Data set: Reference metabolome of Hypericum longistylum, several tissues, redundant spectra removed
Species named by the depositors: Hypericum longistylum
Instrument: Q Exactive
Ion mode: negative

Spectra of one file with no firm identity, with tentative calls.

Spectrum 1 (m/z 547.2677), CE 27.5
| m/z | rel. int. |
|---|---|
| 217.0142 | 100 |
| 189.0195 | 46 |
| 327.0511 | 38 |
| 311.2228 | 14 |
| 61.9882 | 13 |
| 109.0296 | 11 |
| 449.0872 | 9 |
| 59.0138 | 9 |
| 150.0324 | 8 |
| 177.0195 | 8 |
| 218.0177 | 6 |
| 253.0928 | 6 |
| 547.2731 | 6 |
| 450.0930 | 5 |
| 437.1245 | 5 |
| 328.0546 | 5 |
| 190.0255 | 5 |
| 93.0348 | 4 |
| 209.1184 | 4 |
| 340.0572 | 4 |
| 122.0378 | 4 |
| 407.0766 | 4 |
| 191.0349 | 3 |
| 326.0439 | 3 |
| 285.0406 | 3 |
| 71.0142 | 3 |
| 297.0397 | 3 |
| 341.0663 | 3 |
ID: Low-mass fragments fit 109.0296 C6H5O2-, 59.0138 C2H3O2-. No confident formula. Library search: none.

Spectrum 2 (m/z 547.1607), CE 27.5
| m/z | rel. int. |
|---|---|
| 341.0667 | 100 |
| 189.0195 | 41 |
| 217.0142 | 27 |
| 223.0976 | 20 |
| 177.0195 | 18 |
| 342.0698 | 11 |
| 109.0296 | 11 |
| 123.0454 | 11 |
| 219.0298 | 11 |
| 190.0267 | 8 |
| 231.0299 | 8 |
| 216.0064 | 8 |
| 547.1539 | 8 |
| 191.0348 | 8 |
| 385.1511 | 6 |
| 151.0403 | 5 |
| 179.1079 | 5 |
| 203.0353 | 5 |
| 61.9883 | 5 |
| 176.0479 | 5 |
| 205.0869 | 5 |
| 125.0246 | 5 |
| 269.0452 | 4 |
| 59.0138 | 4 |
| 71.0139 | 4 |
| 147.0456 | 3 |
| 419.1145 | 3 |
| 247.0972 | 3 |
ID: Ion C30H27O10-, likely [M-H]- of C30H28O10; structure open.
Peak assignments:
109.0296 = C6H5O2-
123.0454 = C7H7O2-
125.0246 = C6H5O3-
151.0403 = C8H7O3-
177.0195 = C9H5O4-
179.1079 = C11H15O2-
191.0348 = C10H7O4-
203.0353 = C11H7O4-
205.0869 = C12H13O3-
219.0298 = C11H7O5-
223.0976 = C12H15O4-
231.0299 = C12H7O5-
269.0452 = C15H9O5-
341.0667 = C18H13O7-

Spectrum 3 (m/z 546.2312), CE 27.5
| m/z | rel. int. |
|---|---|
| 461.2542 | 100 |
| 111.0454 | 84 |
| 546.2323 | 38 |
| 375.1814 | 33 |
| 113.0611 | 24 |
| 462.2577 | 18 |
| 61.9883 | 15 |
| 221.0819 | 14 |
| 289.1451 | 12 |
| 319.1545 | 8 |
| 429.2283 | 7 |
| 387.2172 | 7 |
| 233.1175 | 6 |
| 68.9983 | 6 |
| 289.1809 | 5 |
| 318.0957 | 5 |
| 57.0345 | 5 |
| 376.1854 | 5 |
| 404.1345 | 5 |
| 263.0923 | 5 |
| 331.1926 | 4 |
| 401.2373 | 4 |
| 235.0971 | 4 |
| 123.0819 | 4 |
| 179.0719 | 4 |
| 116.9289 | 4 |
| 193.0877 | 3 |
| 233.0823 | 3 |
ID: Low-mass fragments fit 113.0611 C6H9O2-, 111.0454 C6H7O2-, 57.0345 C3H5O-. No confident formula. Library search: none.

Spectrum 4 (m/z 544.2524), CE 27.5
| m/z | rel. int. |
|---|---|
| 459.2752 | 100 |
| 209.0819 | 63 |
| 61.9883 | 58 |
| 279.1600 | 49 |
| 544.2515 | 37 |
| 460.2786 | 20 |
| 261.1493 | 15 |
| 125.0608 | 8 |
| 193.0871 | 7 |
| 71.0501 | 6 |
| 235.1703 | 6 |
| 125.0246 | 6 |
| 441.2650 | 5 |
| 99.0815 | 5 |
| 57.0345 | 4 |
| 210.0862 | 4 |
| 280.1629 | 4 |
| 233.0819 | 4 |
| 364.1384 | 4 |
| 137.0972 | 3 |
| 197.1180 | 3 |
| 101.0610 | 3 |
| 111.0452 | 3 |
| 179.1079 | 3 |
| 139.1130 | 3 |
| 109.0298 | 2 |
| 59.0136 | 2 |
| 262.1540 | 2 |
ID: Low-mass fragments fit 125.0608 C7H9O2-, 125.0246 C6H5O3-, 71.0501 C4H7O-. No confident formula. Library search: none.

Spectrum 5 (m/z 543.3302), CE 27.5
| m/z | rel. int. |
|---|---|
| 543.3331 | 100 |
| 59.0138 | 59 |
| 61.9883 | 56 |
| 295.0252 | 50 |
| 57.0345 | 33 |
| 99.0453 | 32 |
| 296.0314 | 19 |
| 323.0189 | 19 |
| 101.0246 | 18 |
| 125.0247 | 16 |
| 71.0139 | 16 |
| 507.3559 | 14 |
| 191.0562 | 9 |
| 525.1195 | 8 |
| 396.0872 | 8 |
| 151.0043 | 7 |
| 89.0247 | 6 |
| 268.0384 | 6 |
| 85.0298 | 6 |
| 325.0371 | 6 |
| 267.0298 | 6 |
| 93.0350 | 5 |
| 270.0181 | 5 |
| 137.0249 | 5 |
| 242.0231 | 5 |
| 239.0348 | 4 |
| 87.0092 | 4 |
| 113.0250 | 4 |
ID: Neutral losses: HCl to 507.3559. Low-mass fragments fit 125.0247 C6H5O3-, 113.0250 C5H5O3-, 101.0246 C4H5O3-, 99.0453 C5H7O2-, 93.0350 C6H5O-, 89.0247 C3H5O3-, 87.0092 C3H3O3-, 85.0298 C4H5O2-, 71.0139 C3H3O2-, 59.0138 C2H3O2-, 57.0345 C3H5O-. No confident formula. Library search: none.

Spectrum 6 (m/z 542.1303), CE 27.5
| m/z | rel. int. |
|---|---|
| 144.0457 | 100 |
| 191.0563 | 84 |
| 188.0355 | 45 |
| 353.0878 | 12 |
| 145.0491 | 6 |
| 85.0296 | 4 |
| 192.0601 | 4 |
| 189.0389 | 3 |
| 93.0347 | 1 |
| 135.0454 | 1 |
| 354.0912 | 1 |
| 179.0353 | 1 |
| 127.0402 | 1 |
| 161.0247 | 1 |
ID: [M-H]- of C26H25NO12; a weak lead is O=C(C=Cc1ccc(O)c(O)c1)OC1CC(O)(C(=O)O)CC(OC(=O)CC2(O)C(=O)Nc3ccccc32)C1O or something close to it.
Chance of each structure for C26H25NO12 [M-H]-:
O=C(C=Cc1ccc(O)c(O)c1)OC1CC(O)(C(=O)O)CC(OC(=O)CC2(O)C(=O)Nc3ccccc32)C1O, p=21%
O=C(C=Cc1ccc(O)c(O)c1)OC1CC(O)(C(=O)O)CC(O)C1OC(=O)CC1(O)C(=O)Nc2ccccc21, p=13%
not listed, p=66%
Peak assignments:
85.0296 = C4H5O2-
144.0457 = C9H6NO-
188.0355 = C10H6NO3-
191.0563 = C7H11O6-
353.0878 = C16H17O9-

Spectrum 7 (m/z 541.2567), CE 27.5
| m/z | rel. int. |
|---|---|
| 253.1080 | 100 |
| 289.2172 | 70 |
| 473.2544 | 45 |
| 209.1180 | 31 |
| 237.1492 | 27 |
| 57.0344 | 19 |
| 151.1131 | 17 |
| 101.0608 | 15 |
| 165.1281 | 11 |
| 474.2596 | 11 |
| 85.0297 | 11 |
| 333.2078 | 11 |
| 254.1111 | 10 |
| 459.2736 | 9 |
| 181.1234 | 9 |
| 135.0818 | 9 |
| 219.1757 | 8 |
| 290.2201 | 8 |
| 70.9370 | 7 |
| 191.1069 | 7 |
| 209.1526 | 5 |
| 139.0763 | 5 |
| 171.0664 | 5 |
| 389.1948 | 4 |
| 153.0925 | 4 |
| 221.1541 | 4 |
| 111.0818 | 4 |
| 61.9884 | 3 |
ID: Low-mass fragments fit 151.1131 C10H15O-, 135.0818 C9H11O-, 101.0608 C5H9O2-, 85.0297 C4H5O2-, 57.0344 C3H5O-. No confident formula. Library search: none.

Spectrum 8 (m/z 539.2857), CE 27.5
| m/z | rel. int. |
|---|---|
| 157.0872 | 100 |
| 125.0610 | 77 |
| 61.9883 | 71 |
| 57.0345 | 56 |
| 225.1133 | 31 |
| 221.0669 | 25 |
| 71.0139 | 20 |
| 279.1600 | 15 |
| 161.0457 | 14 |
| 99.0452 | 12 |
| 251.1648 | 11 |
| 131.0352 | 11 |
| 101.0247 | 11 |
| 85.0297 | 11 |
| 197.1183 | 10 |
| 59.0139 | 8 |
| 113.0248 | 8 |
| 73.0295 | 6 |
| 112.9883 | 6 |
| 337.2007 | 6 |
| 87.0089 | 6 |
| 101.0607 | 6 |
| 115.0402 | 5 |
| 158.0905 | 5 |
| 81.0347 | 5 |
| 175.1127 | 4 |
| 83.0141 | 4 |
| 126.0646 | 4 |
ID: Tentative composition C28H43O10-.
Peak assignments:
57.0345 = C3H5O-
59.0139 = C2H3O2-
71.0139 = C3H3O2-
73.0295 = C3H5O2-
81.0347 = C5H5O-
85.0297 = C4H5O2-
87.0089 = C3H3O3-
99.0452 = C5H7O2-
101.0247 = C4H5O3-
101.0607 = C5H9O2-
112.9883 = C4HO4-
113.0248 = C5H5O3-
115.0402 = C5H7O3-
125.0610 = C7H9O2-
131.0352 = C5H7O4-
157.0872 = C8H13O3-
161.0457 = C6H9O5-
175.1127 = C12H15O-
197.1183 = C11H17O3-
221.0669 = C8H13O7-
225.1133 = C12H17O4-
251.1648 = C15H23O3-
279.1600 = C16H23O4-
